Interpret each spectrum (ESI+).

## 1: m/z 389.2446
130.0655|24 "C9H8N+"
131.0685|2
132.0445|13 "C8H6NO+"
157.0771|64 "C10H9N2+"
158.0614|28 "C10H8NO+"
159.0627|8
175.0877|100 "C10H11N2O+"
176.0905|16
217.0975|33 "C12H13N2O2+"
218.0833|8
235.1081|43 "C12H15N2O3+"
236.1147|5
Annotation: Ion formula probably C22H33N2O4+. Confidence 0.56. RT = 407 s

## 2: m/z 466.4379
155.1434|11 "C10H19O+"
212.2013|100 "C13H26NO+"
213.2057|14
226.2167|30 "C14H28NO+"
227.2197|5
269.2594|32 "C16H33N2O+"
270.2626|8
281.2566|3
466.4378|13 "C28H56N3O2+ (precursor)"
Annotation: Ion formula probably C28H56N3O2+. Confidence 0.54. RT = 408 s

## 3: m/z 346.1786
95.0853|3
98.0597|26 "C5H8NO+"
99.0683|32
110.0611|3
138.0511|3
174.0325|5 "C8H9KNO+"
192.0423|100 "C8H11KNO2+"
193.0448|7
194.0398|31
Annotation: Likely N-[2-(3,4-dihydroxyphenyl)ethyl]decanamide, CCCCCCCCCC(=O)NCCc1ccc(O)c(O)c1 or a close isomer (C18H29NO3, [M+K]+). Confidence 0.72. RT = 419 s.
Candidates for C18H29NO3 [M+K]+, with the chance of each: N-[2-(3,4-dihydroxyphenyl)ethyl]decanamide, CCCCCCCCCC(=O)NCCc1ccc(O)c(O)c1, p=0.43; other, p=0.57

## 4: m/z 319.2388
85.1008|2
94.0653|3
95.0861|3
106.0650|9 "C7H8N+"
118.0651|8 "C8H8N+"
120.0442|3
120.0811|7 "C8H10N+"
130.0653|83 "C9H8N+"
131.0689|8
136.0763|27 "C8H10NO+"
137.0796|3
148.0761|100 "C9H10NO+"
149.0794|9
155.1433|25 "C10H19O+"
156.1465|3
172.1698|14 "C10H22NO+"
184.1699|3
226.1809|10 "C13H24NO2+ (C6H7N lost)"
Annotation: Ion C19H31N2O2+, likely [M+H]+ of C19H30N2O2; structure open. Confidence 0.84. RT = 425 s.
Candidates for C19H30N2O2 [M+H]+, with the chance of each: CCCCCCCCCC(=O)NCCC(=O)c1ccccc1N (in silico), p=0.20; other, p=0.80

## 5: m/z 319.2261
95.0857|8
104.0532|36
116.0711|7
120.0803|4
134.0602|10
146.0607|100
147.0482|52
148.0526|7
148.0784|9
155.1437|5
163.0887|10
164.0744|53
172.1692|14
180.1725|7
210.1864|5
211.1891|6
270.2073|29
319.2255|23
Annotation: Small ions: 155.1437 C10H19O+, 116.0711 C5H10NO2+, 95.0857 C7H11+. No formula scored well. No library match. RT = 429 s

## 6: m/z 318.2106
85.1012|4 "C6H13+ from *CCCCCC"
87.0275|4 "C4H7S+"
88.0388|4
95.0854|9 "C7H11+"
104.0529|100 "C4H10NS+"
105.0550|4
106.0481|4
116.0707|13 "C5H10NO2+"
146.0600|8
147.0480|87 "C6H11O2S+ from *C(CCSC)C(=O)OC"
148.0505|5
155.1431|7 "C10H19O+ from *C(=O)CCCCCCCCC"
164.0745|56 "C6H14NO2S+ from *NC(CCSC)C(=O)OC"
165.0767|5
180.1740|12
210.1859|13 "C13H24NO+"
270.2072|41 "C15H28NO3+ (CH4S lost)"
271.2121|8
Annotation: Likely methyl (2S)-2-(decanoylamino)-4-methylsulfanylbutanoate, CCCCCCCCCC(=O)NC(CCSC)C(=O)OC (C16H31NO3S, [M+H]+). Likely class: Carboxylic acids and derivatives. Confidence 0.72. RT = 430 s.
Candidates for C16H31NO3S [M+H]+, with the chance of each: methyl (2S)-2-(decanoylamino)-4-methylsulfanylbutanoate, CCCCCCCCCC(=O)NC(CCSC)C(=O)OC, p=0.72; other, p=0.28

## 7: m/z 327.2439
123.0851|5
130.0653|43 "C9H8N+"
155.9866|6
156.0809|100 "C11H10N+"
157.0874|15
167.0868|6 "C13H11+"
173.1069|15 "C11H13N2+"
205.0718|5
Annotation: Ion formula probably C21H31N2O+. Confidence 0.85. RT = 432 s.
Candidates for C21H30N2O [M+H]+, with the chance of each: CCCCN1CCc2c(n(C)c3ccccc23)CCCC2OC2C1, p=0.07; 1-(1,3,4,5-tetrahydropyrido[4,3-b]indol-2-yl)decan-1-one, CCCCCCCCCC(=O)N1CCc2[nH]c3ccccc3c2C1, p=0.05; CC(C)=CCN1c2ccccc2C2(C(O)C=C(C)C)CCN(C)C12 (in silico), p=0.04; other, p=0.84

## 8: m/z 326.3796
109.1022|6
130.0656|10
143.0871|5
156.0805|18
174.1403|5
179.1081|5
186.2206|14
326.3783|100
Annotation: Ion formula probably C22H48N+. RT = 444 s

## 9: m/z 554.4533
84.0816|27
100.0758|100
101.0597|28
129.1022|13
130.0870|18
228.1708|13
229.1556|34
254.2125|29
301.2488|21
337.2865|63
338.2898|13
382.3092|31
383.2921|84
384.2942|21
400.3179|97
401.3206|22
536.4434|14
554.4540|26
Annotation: Precursor loses H2O to 536.4434. Candidate ion formulas, none certain: C31H60N3O5+, score 0.84. The first would be C31H59N3O5 as [M+H]+. If C31H60N3O5+: main product ions: 536.4434 C31H58N3O4+, 400.3179 C21H42N3O4+, 383.2921 C21H39N2O4+, 337.2865 C20H37N2O2+, 301.2488 C16H33N2O3+, 254.2125 C15H28NO2+, 229.1556 C11H21N2O3+, 228.1708 C11H22N3O2+, 130.0870 C6H12NO2+, 129.1022 C6H13N2O+, 101.0597 C5H9O2+, 100.0758 C5H10NO+, 84.0816 C5H10N+. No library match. RT = 449 s

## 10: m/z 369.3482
141.1263|18
155.1403|5
158.1530|7
198.1866|57 "C12H24NO+"
199.1919|8
209.0762|4
212.2012|100 "C13H26NO+"
213.2071|16
215.2145|30
223.0953|6
226.2175|67 "C14H28NO+"
227.2218|6
229.2293|44
230.2305|4
237.1105|4
243.2445|23 "C14H31N2O+"
369.3484|11 "C22H45N2O2+ (precursor)"
Annotation: Ion C22H45N2O2+, likely [M+H]+ of C22H44N2O2; structure open. Confidence 0.76. RT = 456 s.
Candidates for C22H44N2O2 [M+H]+, with the chance of each: N-[4-(nonanoylamino)butyl]nonanamide, CCCCCCCCC(=O)NCCCCNC(=O)CCCCCCCC, p=0.29; other, p=0.71

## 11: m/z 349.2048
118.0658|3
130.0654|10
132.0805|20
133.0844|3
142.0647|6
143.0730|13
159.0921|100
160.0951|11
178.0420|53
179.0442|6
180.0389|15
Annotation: Small ions: 159.0921 C10H11N2+, 132.0805 C9H10N+, 130.0654 C9H8N+. Often a marker: 159.0921 (tryptophan immonium); isomers are possible. Candidate ion formulas, none certain: C20H30ClN2O+, score 0.29; C19H30N2O2P+, score 0.12. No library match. RT = 458 s

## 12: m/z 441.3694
85.1018|2
95.0863|3
115.0868|86 "C5H11N2O+"
116.0708|49 "C5H10NO2+"
117.0736|3
133.0974|22 "C5H13N2O2+"
155.1436|5 "C10H19O+"
172.1698|4 "C10H22NO+"
223.2171|3
224.2018|32 "C14H26NO+"
225.2049|5
241.2285|3
251.2124|9 "C15H27N2O+"
269.2233|20 "C15H29N2O2+"
270.2079|21 "C15H28NO3+"
271.2106|4
287.2339|100 "C15H31N2O3+"
288.2373|17
Annotation: Tentatively 2,5-bis(decanoylamino)pentanoic acid, CCCCCCCCCC(=O)NCCCC(NC(=O)CCCCCCCCC)C(=O)O (C25H48N2O4, [M+H]+). Confidence 0.57. RT = 464 s.
Candidates for C25H48N2O4 [M+H]+, with the chance of each: 2,5-bis(decanoylamino)pentanoic acid, CCCCCCCCCC(=O)NCCCC(NC(=O)CCCCCCCCC)C(=O)O, p=0.57; 5-amino-2-[di(decanoyl)amino]pentanoic acid, CCCCCCCCCC(=O)N(C(=O)CCCCCCCCC)C(CCCN)C(=O)O, p=0.13; other, p=0.30

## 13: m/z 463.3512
138.0528|1
263.2102|23 "C14H28N2NaO+"
264.1948|20 "C14H27NNaO2+"
265.1982|3
291.2053|2 "C15H28N2NaO2+"
292.1899|2 "C15H27NNaO3+"
309.2157|29 "C15H30N2NaO3+"
310.2183|5
445.3381|1
453.3361|1
463.3508|100 "C25H48N2NaO4+ (precursor)"
Annotation: Tentatively 2,5-bis(decanoylamino)pentanoic acid, CCCCCCCCCC(=O)NCCCC(NC(=O)CCCCCCCCC)C(=O)O (C25H48N2O4, [M+Na]+). Another ion of the same compound would help confirm this. Confidence 0.51. RT = 464 s

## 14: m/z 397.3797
155.1433|14 "C10H19O+"
172.1702|3
226.2173|100 "C14H28NO+"
227.2203|16
243.2438|46 "C14H31N2O+"
244.2469|8
397.3802|3 "C24H49N2O2+ (precursor)"
Annotation: Tentatively N-[4-(decanoylamino)butyl]decanamide, CCCCCCCCCC(=O)NCCCCNC(=O)CCCCCCCCC or a related isomer (C24H48N2O2, [M+H]+). Likely class: Fatty Acyls. Confidence 0.64. RT = 492 s.
Candidates for C24H48N2O2 [M+H]+, with the chance of each: N-[4-(decanoylamino)butyl]decanamide, CCCCCCCCCC(=O)NCCCCNC(=O)CCCCCCCCC, p=0.33; other, p=0.67

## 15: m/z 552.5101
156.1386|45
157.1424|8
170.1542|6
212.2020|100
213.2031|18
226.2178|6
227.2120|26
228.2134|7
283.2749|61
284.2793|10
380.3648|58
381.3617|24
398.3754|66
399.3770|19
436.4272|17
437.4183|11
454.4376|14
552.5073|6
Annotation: Small ions: 170.1542 C10H20NO+, 156.1386 C9H18NO+. No formula scored well. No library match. RT = 528 s

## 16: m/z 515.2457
121.0614|65 "C3H9N2O3+"
123.0410|100
137.0570|81
179.1078|46 "C11H15O2+"
187.1076|44 "C8H15N2O3+"
195.1012|42 "C11H15O3+"
197.0782|62
209.0808|52 "C11H13O4+"
210.0822|66
211.0946|42 "C7H11N6O2+"
225.0765|41 "C11H13O5+"
235.0938|54
237.1103|61 "C9H13N6O2+"
265.1085|41
267.1211|75 "C10H15N6O3+"
269.1374|50
459.3656|53
Annotation: Ion formula probably C21H35N6O9+. The call may need more than this one scan. Confidence 0.56. RT = 537 s

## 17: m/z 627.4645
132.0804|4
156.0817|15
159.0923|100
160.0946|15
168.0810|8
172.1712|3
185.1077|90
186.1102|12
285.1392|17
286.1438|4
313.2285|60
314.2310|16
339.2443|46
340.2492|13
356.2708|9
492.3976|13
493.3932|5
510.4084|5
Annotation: Small ions: 159.0923 C10H11N2+, 156.0817 C11H10N+. Often a marker: 159.0923 (tryptophan immonium); isomers are possible. No formula scored well. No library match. RT = 541 s

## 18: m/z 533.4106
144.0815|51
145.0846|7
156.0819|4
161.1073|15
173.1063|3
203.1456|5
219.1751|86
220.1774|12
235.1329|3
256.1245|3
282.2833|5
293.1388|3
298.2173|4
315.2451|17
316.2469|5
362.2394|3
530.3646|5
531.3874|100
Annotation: Small ions: 161.1073 C10H13N2+, 144.0815 C10H10N+. No formula scored well. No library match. RT = 542 s

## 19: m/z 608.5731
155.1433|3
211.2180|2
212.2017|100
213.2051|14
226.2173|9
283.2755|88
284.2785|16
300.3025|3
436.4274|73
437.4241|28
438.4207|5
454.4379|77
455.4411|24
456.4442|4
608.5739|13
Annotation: Candidate ion formulas, none certain: C37H74N3O3+, score 0.58. The first would be C37H73N3O3 as [M+H]+. If C37H74N3O3+: peaks explained: 454.4379 C27H56N3O2+, 436.4274 C27H54N3O+, 283.2755 C17H35N2O+, 226.2173 C14H28NO+, 212.2017 C13H26NO+. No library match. RT = 584 s

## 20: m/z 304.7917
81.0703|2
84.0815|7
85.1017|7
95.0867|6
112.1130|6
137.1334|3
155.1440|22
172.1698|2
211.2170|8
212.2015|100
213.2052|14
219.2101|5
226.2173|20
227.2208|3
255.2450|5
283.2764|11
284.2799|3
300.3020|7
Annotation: Small ions: 85.1017 C6H13+, 84.0815 C5H10N+. No formula scored well. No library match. RT = 584 s

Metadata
Mass spectrometer: maXis
Preparation in this study: Fatty acids chemically coupled to amines; crude mixtures analysed by LC-MS/MS on a Bruker maXis Q-ToF in positive mode, Kinetex polar C18 column, water/acetonitrile with 0.1% formic acid gradient.
This injection: run type: standard; material: synthetic N-acyl amide mixture from C10:0 fatty acid; method: LC-MS/MS positive mode, maXis Q-ToF
Project: Synthetic mixtures of acyl amides
Accession: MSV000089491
